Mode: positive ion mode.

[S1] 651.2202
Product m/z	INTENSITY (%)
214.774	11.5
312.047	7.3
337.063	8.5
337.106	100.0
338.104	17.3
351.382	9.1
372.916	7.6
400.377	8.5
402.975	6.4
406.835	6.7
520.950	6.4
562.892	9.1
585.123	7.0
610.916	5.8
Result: Tentatively Diethylene glycol dibenzoate, O=C(OCCOCCOC(=O)c1ccccc1)c1ccccc1 or a related isomer (C18H18O5, [2M+Na]+). This ion alone may not settle the call. Elutes at 38 s.

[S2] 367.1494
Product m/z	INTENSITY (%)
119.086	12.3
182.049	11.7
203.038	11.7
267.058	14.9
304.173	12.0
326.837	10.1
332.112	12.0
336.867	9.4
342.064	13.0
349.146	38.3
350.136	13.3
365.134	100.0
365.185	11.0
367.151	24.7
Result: Mass differences fit H2O + NH3 to 332.112. Composition C17H23N2O7+; not identified further. A better scan would help confirm this. Elutes at 50 s.

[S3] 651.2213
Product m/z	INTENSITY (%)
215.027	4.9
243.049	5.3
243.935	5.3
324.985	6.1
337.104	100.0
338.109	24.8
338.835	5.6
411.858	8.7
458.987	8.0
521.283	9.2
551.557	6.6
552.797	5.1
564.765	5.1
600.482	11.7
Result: Ion formula probably C36H36NaO10+. A better scan would help confirm this. Elutes at 82 s.

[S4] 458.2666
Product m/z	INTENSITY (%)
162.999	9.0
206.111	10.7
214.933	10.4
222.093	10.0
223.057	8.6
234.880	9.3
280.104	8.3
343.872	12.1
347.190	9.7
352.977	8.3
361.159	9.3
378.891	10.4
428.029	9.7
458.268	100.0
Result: Ion formula probably C25H36N3O5+. A better scan would help confirm this. Elutes at 145 s.

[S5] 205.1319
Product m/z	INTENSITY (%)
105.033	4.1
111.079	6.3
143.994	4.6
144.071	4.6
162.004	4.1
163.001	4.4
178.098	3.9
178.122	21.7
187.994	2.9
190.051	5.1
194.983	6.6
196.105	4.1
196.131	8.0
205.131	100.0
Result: Mass differences fit HCN to 178.122. Composition C10H18N2NaO+; not identified further. A better scan would help confirm this. Elutes at 180 s.

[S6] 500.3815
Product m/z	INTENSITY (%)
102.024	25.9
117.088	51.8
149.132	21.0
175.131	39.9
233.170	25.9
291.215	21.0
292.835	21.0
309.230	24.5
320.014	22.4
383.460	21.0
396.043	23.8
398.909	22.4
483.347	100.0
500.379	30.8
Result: Ion formula probably C24H54NO9+. A better scan would help confirm this. Some main peaks are unassigned, so the spectrum may be mixed. Elutes at 255 s.

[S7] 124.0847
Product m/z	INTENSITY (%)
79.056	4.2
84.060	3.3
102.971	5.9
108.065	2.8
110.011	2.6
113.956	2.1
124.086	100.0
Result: Ion formula probably C4H11N3Na+. A better scan would help confirm this. Elutes at 299 s.

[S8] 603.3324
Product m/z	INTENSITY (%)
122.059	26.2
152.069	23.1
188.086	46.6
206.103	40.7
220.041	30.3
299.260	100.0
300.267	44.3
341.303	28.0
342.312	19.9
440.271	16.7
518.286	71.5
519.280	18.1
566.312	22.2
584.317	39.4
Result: No annotation. Elutes at 323 s.

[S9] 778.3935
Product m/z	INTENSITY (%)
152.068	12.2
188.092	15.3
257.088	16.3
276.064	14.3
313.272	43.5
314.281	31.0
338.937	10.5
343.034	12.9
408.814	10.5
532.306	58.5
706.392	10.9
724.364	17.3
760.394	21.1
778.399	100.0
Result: Mass differences fit 3 H2O to 724.364. Elutes at 328 s.

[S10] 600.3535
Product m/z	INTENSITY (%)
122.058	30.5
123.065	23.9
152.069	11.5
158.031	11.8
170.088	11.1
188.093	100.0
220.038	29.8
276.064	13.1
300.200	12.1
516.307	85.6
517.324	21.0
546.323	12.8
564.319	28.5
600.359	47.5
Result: Mass differences fit 3 H2O to 546.323. Elutes at 352 s.

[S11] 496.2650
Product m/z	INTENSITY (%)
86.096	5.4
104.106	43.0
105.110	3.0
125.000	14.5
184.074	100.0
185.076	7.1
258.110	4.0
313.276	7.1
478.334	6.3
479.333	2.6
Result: By mass alone: 104.106 C5H14NO+, 86.096 C5H12N+. Elutes at 374 s.

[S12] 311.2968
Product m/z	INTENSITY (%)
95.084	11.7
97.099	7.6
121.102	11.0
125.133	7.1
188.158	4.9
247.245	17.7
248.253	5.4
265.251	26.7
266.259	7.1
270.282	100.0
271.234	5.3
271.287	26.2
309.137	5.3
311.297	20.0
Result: Composition C20H39O2+; not identified further. A better scan would help confirm this. Some main peaks are unassigned, so the spectrum may be mixed. Elutes at 450 s.

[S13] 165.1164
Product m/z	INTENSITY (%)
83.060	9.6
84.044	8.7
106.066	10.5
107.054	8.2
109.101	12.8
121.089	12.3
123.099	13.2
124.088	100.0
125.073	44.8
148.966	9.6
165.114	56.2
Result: By mass alone: 109.101 C8H13+, 106.066 C7H8N+. Elutes at 459 s.

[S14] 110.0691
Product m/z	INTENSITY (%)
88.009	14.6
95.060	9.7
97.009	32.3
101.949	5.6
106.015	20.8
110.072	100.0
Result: Ion formula probably C5H8N3+. Elutes at 490 s.

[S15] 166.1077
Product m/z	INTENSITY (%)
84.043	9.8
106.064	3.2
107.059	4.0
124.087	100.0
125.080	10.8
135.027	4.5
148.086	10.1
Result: No annotation. Elutes at 492 s.

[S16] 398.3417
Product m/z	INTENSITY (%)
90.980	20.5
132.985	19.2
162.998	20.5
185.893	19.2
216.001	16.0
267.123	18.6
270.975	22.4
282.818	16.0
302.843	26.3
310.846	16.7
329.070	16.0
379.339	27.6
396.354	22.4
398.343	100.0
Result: Ion formula probably C27H44NO+. A better scan would help confirm this. Some main peaks are unassigned, so the spectrum may be mixed. Elutes at 518 s.

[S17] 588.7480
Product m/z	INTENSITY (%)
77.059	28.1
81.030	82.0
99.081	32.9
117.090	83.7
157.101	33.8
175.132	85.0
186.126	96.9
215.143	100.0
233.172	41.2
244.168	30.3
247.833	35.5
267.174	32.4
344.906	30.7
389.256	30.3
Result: By mass alone: 157.101 C12H13+, 77.059 C3H9O2+. Elutes at 530 s.

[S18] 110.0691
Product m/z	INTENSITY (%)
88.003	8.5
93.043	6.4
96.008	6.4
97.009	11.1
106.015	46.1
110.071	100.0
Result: Mass differences fit NH3 to 93.043. Elutes at 533 s.

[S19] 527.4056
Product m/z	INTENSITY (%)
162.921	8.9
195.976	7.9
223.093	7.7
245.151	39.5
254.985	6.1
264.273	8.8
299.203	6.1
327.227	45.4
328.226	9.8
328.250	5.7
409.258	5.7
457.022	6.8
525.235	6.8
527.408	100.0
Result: Tentative formulas, best first: C29H55N2O6+ (45% of fragment height). Elutes at 570 s.

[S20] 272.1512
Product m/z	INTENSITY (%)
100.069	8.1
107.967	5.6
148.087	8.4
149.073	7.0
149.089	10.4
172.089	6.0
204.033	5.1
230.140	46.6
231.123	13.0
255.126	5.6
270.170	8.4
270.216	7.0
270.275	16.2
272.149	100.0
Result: Mass differences fit NH3 to 255.126, C2H2O to 230.140. Elutes at 573 s.

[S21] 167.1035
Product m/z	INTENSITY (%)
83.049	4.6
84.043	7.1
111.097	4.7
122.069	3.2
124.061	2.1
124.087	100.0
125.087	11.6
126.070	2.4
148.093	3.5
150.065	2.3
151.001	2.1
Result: No annotation. Elutes at 590 s.

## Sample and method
Organism or sample type: Homo sapiens
Acquired on: impact
Run details: clinical group: healthy; method: C18 reverse phase, ESI positive, Maxis Impact HD; material: feces; time: day 6; extract: ethanol-water (9:1)
Dataset: Malawi Legume Study
Accession: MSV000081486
